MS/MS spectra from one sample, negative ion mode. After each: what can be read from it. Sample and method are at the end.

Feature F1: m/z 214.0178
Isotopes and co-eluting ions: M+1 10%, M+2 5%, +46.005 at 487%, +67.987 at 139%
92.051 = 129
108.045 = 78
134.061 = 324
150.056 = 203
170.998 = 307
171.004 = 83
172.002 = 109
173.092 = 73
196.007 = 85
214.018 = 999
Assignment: Likely formula C8H9NO4S ([M-H]-, ion C8H8NO4S-). A better scan would help confirm this. Elutes at 76 s. Collision energy 15.
Chance of each structure for C8H9NO4S [M-H]-: 4-acetamidobenzenesulfonic acid, CC(=O)Nc1ccc(S(=O)(=O)O)cc1, p=27% | something else, p=73%
Peak assignments: 214.018 = C8H8NO4S- precursor | 196.007 = C8H6NO3S- | 150.056 = C8H8NO2- | 134.061 = C8H8NO- | 108.045 = C6H6NO- | 92.051 = C6H6N-

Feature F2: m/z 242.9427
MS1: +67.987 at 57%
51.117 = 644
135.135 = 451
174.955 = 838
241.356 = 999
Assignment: Likely inorganic or metal-containing ion. A better scan would help confirm this. Elutes at 22 s. Collision energy 15.

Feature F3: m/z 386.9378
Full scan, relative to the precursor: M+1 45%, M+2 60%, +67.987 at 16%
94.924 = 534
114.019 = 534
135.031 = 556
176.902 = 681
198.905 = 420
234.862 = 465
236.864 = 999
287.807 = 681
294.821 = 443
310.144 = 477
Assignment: No confident match or formula. Elutes at 42 s. Collision energy 15.

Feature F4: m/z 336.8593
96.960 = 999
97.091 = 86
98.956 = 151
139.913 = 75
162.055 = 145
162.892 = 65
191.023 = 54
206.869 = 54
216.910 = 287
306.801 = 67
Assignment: Likely inorganic or metal-containing ion. A better scan would help confirm this. Elutes at 57 s. Collision energy 15.

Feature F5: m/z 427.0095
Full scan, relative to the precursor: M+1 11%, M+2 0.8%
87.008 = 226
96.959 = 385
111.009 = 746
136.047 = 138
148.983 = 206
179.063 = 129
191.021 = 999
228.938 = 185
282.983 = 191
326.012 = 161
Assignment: No confident match or formula. Elutes at 65 s. Collision energy 15.

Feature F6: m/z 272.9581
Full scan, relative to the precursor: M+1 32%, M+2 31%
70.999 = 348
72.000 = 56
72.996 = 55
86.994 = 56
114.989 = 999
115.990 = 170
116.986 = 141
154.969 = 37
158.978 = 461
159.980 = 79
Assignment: Likely inorganic or metal-containing ion. A better scan would help confirm this. Elutes at 36 s. Collision energy 15.

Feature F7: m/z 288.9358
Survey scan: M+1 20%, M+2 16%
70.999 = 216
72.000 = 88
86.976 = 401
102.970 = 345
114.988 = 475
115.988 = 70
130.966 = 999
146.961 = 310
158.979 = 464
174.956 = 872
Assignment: Likely inorganic or metal-containing ion. Elutes at 35 s. Collision energy 15.

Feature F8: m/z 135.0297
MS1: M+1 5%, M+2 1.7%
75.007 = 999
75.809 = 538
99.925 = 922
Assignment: Ion formula C4H7O5-; adduct and structure open. A better scan would help confirm this. Much of the strong signal is not assigned to this ion. Elutes at 45 s. Collision energy 15.

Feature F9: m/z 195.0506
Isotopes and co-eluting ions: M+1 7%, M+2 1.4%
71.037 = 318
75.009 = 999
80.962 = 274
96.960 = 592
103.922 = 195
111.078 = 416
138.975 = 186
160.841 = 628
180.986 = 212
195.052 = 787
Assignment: [M-H]- of C6H12O7; a weak lead is Gluconic acid, O=C(O)C(O)C(O)C(O)C(O)CO or something close to it. Much of the strong signal is not assigned to this ion. Elutes at 44 s. Collision energy 15.

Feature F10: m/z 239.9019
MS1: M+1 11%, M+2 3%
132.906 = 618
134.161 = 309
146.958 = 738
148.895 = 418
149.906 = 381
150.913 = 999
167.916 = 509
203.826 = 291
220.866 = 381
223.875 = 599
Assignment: Likely inorganic or metal-containing ion. A better scan would help confirm this. Elutes at 4 s. Collision energy 15.

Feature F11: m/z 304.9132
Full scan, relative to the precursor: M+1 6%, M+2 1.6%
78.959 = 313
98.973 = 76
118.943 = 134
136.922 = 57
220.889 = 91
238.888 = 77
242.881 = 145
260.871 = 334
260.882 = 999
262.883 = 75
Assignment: Likely inorganic or metal-containing ion. Elutes at 40 s. Collision energy 15.

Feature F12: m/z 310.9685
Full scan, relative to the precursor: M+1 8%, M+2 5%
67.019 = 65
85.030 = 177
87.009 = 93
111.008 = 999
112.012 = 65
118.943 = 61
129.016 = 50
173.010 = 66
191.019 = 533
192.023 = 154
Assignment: Unassigned. Elutes at 61 s. Collision energy 15.

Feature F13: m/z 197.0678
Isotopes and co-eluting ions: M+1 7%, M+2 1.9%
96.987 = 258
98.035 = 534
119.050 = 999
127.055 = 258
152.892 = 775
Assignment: Ion formula probably C7H9N4O3-. Elutes at 78 s. Collision energy 15.
Chance of each structure for C7H10N4O3 [M-H]-: 5-Acetylamino-6-amino-3-methyluracil, CC(=O)Nc1c(N)[nH]c(=O)n(C)c1=O, p=37% | something else, p=63%
Peak assignments: 98.035 = C3H4N3O-

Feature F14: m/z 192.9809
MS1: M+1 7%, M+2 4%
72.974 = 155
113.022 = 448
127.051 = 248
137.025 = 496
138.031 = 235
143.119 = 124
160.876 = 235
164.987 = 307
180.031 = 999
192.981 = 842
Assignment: Ion formula probably C5H5O6S-. A better scan would help confirm this. Much of the strong signal is not assigned to this ion. Elutes at 80 s. Collision energy 15.

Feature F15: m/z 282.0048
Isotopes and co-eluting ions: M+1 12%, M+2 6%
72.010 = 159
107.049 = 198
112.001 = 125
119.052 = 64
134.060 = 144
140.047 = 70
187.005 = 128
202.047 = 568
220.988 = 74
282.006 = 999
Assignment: Tentatively tyrosine O-sulfate, NC(Cc1ccc(OS(=O)(=O)O)cc1)C(=O)O (C9H11NO6S, [M+Na-2H]-). Likely class: Carboxylic acids and derivatives. Another ion of the same compound would help confirm this. Elutes at 75 s. Collision energy 15.
Peak assignments: 282.006 = C9H9NNaO6S- precursor | 220.988 = C8H6NaO4S- | 202.047 = C9H9NNaO3- | 119.052 = C8H7O- | 112.001 = C2H3NNaO3- | 107.049 = C7H7O- | 72.010 = C2H2NO2-

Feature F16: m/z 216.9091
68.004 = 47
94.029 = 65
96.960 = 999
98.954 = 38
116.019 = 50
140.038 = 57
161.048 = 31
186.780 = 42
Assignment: Likely inorganic or metal-containing ion. Elutes at 55 s. Collision energy 15.

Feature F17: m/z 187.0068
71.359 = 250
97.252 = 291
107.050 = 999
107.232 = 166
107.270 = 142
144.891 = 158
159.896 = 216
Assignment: Likely formula C7H8O4S ([M-H]-, ion C7H7O4S-). Much of the strong signal is not assigned to this ion. Elutes at 25 s. Collision energy 15.

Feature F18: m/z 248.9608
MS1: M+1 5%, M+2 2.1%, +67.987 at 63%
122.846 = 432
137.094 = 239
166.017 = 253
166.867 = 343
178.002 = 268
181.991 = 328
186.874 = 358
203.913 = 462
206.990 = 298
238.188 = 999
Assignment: Likely inorganic or metal-containing ion. A better scan would help confirm this. Elutes at 31 s. Collision energy 15.

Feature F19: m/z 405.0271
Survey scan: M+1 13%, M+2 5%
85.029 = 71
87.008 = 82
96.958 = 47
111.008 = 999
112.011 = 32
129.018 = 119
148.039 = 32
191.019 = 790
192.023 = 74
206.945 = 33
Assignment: Not annotated. Elutes at 61 s. Collision energy 15.

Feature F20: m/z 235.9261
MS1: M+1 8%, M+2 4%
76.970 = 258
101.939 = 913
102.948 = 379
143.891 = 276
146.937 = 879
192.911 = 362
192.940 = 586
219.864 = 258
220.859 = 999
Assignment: Likely inorganic or metal-containing ion. A better scan would help confirm this. Elutes at 24 s. Collision energy 15.

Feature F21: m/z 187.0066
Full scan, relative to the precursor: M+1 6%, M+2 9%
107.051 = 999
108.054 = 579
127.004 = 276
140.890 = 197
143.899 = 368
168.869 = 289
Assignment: Likely formula C7H8O4S ([M-H]-, ion C7H7O4S-). Much of the strong signal is not assigned to this ion. Elutes at 33 s. Collision energy 15.

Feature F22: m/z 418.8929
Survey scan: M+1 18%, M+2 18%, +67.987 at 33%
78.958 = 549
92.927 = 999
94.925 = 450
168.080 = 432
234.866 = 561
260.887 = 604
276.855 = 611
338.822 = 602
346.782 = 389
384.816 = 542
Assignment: Likely inorganic or metal-containing ion. A better scan would help confirm this. Elutes at 40 s. Collision energy 15.

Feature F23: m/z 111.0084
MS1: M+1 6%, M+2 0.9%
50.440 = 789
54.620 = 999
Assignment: Ion formula probably C5H3O3-. A better scan would help confirm this. Much of the strong signal is not assigned to this ion. Elutes at 69 s. Collision energy 15.

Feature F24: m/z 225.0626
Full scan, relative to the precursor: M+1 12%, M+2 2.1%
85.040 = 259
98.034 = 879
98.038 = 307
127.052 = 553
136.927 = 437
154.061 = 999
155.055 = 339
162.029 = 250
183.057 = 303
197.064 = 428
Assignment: Ion formula C8H9N4O4-; adduct and structure open. Much of the strong signal is not assigned to this ion. Elutes at 81 s. Collision energy 15.

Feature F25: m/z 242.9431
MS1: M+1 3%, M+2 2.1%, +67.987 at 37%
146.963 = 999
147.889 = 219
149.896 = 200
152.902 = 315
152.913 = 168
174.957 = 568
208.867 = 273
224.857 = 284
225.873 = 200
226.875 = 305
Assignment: Likely inorganic or metal-containing ion. A better scan would help confirm this. Elutes at 5 s. Collision energy 15.

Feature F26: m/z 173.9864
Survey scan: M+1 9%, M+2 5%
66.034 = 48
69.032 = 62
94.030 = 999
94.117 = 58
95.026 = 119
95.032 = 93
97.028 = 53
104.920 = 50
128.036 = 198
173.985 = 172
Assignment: Likely formula C5H5NO4S ([M-H]-, ion C5H4NO4S-). A better scan would help confirm this. Elutes at 56 s. Collision energy 15.
Peak assignments: 94.030 = C5H4NO- | 66.034 = C4H4N-

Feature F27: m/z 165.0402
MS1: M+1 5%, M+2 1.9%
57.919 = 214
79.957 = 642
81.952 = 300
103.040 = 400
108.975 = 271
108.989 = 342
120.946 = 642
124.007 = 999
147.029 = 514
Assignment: Ion formula C5H9O6-; adduct and structure open. Much of the strong signal is not assigned to this ion. Elutes at 45 s. Collision energy 15.

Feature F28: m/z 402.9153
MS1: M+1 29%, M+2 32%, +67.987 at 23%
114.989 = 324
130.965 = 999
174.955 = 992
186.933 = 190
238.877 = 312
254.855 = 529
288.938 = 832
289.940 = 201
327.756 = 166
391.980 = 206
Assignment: Likely inorganic or metal-containing ion. A better scan would help confirm this. Elutes at 38 s. Collision energy 15.

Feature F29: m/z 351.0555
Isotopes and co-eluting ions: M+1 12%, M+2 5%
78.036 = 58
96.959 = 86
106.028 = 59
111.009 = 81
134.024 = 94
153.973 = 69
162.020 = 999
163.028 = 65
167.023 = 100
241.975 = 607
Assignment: Ion formula C12H15O12-; adduct and structure open. A better scan would help confirm this. Much of the strong signal is not assigned to this ion. Elutes at 50 s. Collision energy 15.

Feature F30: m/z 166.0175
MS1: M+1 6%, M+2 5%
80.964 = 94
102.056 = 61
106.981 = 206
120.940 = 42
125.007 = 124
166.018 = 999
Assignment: Likely formula C4H9NO4S ([M-H]-, ion C4H8NO4S-). Elutes at 47 s. Collision energy 15.
Chance of each structure for C4H9NO4S [M-H]-: N-Acetyltaurine, CC(=O)NCCS(=O)(=O)O, p=28% | CN(C=O)CC=S(=O)(O)O, p=9% | something else, p=63%
Peak assignments: 166.018 = C4H8NO4S- precursor | 106.981 = C2H3O3S- | 102.056 = C4H8NO2-

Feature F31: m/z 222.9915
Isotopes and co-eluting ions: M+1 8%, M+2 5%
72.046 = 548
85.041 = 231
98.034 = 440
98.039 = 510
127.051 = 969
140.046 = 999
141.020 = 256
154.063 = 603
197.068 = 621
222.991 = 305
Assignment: Ion formula probably C6H7O7S-. A better scan would help confirm this. Much of the strong signal is not assigned to this ion. Elutes at 75 s. Collision energy 15.

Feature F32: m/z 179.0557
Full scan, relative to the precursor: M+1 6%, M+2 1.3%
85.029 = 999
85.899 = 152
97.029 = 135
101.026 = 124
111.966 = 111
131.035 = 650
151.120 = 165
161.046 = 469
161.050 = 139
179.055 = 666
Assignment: Likely formula C6H12O6 ([M-H]-, ion C6H11O6-). Elutes at 43 s. Collision energy 15.
Peak assignments: 179.055 = C6H11O6- precursor | 161.046 = C6H9O5- | 131.035 = C5H7O4- | 97.029 = C5H5O2- | 85.029 = C4H5O2-

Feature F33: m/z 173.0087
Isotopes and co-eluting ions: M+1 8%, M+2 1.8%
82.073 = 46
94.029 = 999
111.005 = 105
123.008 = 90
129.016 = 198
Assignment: Likely formula C6H6O6 ([M-H]-, ion C6H5O6-). Much of the strong signal is not assigned to this ion. Elutes at 54 s. Collision energy 15.

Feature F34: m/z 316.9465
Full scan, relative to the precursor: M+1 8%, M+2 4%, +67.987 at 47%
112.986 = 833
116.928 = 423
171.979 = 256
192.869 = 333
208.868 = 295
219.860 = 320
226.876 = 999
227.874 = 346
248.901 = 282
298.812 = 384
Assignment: Likely inorganic or metal-containing ion. A better scan would help confirm this. Elutes at 24 s. Collision energy 15.

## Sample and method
Instrument: Waters SYNAPT G2-S
